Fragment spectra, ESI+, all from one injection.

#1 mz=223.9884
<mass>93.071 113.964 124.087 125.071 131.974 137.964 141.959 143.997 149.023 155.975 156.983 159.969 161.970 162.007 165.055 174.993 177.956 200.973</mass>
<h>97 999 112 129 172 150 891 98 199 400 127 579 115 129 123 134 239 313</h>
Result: Reads as inorganic or metal-containing ion. Confidence 0.80. RT 4.8 min.

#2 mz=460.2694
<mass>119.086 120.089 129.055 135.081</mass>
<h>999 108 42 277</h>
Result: Formula candidates: C26H38NO6+ 0.85. If C26H38NO6+: main product ions: 135.081 C9H11O+, 129.055 C6H9O3+, 119.086 C9H11+. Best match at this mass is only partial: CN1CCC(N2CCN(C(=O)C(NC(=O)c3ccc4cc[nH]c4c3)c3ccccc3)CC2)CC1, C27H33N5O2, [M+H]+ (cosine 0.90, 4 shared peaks). RT 4.8 min.

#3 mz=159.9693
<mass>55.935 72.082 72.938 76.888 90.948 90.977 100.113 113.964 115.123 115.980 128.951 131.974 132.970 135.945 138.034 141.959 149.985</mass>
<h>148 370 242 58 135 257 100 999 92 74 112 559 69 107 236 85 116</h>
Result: Reads as inorganic or metal-containing ion. Confidence 0.80. RT 4.8 min.

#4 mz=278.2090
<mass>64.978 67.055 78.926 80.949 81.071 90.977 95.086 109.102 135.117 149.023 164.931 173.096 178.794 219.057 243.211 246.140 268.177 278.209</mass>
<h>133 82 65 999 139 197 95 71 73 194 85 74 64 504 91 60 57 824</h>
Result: Ion formula C15H29NNaO2+; adduct and structure open. This ion alone may not settle the call. Some main peaks are unassigned, so the spectrum may be mixed. RT 4.8 min.

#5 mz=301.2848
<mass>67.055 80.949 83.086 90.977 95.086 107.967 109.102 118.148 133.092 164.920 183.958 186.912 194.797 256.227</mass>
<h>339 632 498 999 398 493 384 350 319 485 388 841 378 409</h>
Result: Best ion formula, uncertain: C17H37N2O2+. A better scan would help confirm this. Some main peaks are unassigned, so the spectrum may be mixed. RT 4.8 min.

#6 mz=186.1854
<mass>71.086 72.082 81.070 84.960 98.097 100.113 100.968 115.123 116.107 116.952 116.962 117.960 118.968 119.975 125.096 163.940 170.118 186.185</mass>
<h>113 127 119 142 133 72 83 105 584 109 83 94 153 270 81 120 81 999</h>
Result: Likely formula C11H23NO ([M+H]+, ion C11H24NO+). RT 4.8 min.

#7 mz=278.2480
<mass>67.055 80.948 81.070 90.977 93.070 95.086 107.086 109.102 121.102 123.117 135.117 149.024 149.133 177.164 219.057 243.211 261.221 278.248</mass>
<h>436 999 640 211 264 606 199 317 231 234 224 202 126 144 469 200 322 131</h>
<label>"C5H7+" "" "C6H9+" "" "C7H9+" "C7H11+" "C8H11+" "C8H13+" "C9H13+" "C9H15+" "C10H15+" "" "C11H17+" "C13H21+" "" "C18H27+" "" "precursor"</label>
Result: Best ion formula, uncertain: C18H32NO+. Confidence 0.64. RT 4.9 min.

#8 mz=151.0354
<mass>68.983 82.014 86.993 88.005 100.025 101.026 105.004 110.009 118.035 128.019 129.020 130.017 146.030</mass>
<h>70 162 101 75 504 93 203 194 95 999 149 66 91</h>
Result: Likely magnesium adduct ion: MgC5H7N2O2+. Confidence 0.79. RT 4.9 min.

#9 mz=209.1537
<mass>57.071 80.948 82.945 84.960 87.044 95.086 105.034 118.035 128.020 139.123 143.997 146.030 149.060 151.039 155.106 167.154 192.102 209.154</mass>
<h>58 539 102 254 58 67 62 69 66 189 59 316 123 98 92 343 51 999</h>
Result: Ion formula C13H21O2+; adduct and structure open. A better scan would help confirm this. Some main peaks are unassigned, so the spectrum may be mixed. RT 5.0 min.

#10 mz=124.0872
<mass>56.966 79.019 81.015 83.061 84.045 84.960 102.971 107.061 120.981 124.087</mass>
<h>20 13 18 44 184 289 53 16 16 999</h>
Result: Best ion formula, uncertain: C6H10N3+. A better scan would help confirm this. RT 5.0 min.

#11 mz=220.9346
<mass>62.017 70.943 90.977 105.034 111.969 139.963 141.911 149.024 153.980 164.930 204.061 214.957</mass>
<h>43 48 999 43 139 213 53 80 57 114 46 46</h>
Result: Reads as inorganic or metal-containing ion. Confidence 0.80. RT 5.0 min.

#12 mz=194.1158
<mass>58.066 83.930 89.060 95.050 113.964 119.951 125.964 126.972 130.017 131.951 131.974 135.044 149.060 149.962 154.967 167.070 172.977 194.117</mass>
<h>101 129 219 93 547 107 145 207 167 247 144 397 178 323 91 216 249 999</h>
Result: Reads as inorganic or metal-containing ion. A better scan would help confirm this. Confidence 0.78. RT 5.0 min.

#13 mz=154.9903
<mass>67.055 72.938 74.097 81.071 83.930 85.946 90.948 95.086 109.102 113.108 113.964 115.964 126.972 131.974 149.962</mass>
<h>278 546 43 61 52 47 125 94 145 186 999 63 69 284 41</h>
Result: Likely iron adduct ion: FeC4H7N2O+. Confidence 0.94. RT 5.0 min.

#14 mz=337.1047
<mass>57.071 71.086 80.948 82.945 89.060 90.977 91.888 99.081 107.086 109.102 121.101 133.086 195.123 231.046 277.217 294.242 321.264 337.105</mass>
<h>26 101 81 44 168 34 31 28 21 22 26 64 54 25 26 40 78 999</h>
<label>"C4H9+" "C5H11+" "" "" "" "" "" "C6H11O+" "C8H11+" "C8H13+" "C9H13+" "" "" "" "" "" "" "precursor"</label>
Result: Best ion formula, uncertain: C18H18NaO5+. A better scan would help confirm this. Confidence 0.69. RT 5.0 min.

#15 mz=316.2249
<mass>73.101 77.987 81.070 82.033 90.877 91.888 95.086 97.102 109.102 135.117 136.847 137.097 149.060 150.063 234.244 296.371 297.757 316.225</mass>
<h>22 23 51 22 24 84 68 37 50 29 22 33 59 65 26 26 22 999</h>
<label>"C5H13+" "" "C6H9+" "" "" "" "C7H11+" "C7H13+" "C8H13+" "C10H15+" "" "C9H13O+" "C9H9O2+" "" "" "" "" "precursor"</label>
Result: Ion formula C18H31NNaO2+; adduct and structure open. This ion alone may not settle the call. Confidence 0.98. RT 5.1 min.

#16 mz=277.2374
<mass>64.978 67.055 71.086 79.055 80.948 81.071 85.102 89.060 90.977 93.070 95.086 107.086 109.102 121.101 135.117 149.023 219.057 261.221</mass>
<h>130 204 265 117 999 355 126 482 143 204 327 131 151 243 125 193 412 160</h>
<label>"" "C5H7+" "C5H11+" "C6H7+" "" "C6H9+" "C6H13+" "" "" "C7H9+" "C7H11+" "C8H11+" "C8H13+" "C9H13+" "C10H15+" "" "" ""</label>
Result: Likely formula C15H32O4 ([M+H]+, ion C15H33O4+). Confidence 0.98. RT 5.1 min.
Ranked candidates for C15H32O4 [M+H]+: 2-[2-(2-nonoxyethoxy)ethoxy]ethanol, CCCCCCCCCOCCOCCOCCO: 0.27; something else: 0.73

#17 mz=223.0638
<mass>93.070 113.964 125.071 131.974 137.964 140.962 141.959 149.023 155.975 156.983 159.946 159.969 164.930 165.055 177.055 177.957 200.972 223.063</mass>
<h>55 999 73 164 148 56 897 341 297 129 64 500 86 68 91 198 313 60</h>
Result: Reads as inorganic or metal-containing ion. Confidence 0.80. RT 5.1 min.

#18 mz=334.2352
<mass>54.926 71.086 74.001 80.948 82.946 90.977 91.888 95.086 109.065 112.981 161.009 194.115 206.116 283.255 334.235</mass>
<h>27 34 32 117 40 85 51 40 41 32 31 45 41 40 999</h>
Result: Best ion formula, uncertain: C18H33NNaO3+. This ion alone may not settle the call. RT 5.1 min.

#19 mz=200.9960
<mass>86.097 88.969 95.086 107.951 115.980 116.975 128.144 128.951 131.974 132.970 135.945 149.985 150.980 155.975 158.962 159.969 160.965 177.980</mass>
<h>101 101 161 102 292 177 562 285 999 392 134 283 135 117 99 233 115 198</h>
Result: Reads as inorganic or metal-containing ion. Confidence 0.80. RT 5.1 min.

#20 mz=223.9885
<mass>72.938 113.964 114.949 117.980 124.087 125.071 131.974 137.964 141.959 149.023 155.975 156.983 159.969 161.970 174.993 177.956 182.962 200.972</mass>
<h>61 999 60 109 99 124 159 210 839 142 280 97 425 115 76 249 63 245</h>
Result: Reads as inorganic or metal-containing ion. Confidence 0.80. RT 5.1 min.

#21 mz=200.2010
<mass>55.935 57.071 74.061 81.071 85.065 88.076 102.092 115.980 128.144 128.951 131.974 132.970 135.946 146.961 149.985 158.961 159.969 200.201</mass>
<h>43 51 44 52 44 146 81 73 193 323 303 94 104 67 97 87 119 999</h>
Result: Likely formula C12H25NO ([M+H]+, ion C12H26NO+). RT 5.1 min.

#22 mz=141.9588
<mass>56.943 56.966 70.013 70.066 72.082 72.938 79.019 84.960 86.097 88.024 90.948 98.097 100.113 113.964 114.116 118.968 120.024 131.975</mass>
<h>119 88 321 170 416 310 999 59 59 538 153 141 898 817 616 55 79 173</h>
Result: Likely iron adduct ion: FeC3H4NO2+. A better scan would help confirm this. Confidence 0.95. RT 5.1 min.

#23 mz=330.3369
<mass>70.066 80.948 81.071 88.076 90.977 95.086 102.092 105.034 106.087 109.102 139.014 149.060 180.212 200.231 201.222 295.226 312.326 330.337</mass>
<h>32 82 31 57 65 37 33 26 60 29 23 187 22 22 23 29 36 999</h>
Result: Ion formula C20H44NO2+; adduct and structure open. RT 5.2 min.

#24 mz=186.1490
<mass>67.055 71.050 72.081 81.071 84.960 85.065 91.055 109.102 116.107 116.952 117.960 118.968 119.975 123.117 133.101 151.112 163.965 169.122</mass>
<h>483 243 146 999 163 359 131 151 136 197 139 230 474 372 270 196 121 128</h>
<label>"C5H7+" "C4H7O+" "" "C6H9+" "" "C5H9O+" "C7H7+" "C8H13+" "" "" "" "" "" "C9H15+" "C10H13+" "C10H15O+" "" "C10H17O2+"</label>
Result: Likely formula C10H16O2 ([M+NH4]+, ion C10H20NO2+). Confidence 0.76. RT 5.3 min.

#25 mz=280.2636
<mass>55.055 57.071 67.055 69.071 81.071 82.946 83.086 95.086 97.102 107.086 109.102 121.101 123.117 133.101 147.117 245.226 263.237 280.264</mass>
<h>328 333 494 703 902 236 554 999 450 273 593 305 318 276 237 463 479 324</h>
<label>"C4H7+" "C4H9+" "C5H7+" "C5H9+" "C6H9+" "" "C6H11+" "C7H11+" "C7H13+" "C8H11+" "C8H13+" "C9H13+" "C9H15+" "C10H13+" "C11H15+" "C18H29+" "C18H31O+" "precursor"</label>
Result: Tentatively the lipid FA 18:2 amide (C18H33NO, [M+H]+). Confidence 0.66. RT 5.3 min.

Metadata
MS platform: Q Exactive
Study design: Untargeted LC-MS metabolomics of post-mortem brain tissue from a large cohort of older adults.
Run details: run type: blank
Project: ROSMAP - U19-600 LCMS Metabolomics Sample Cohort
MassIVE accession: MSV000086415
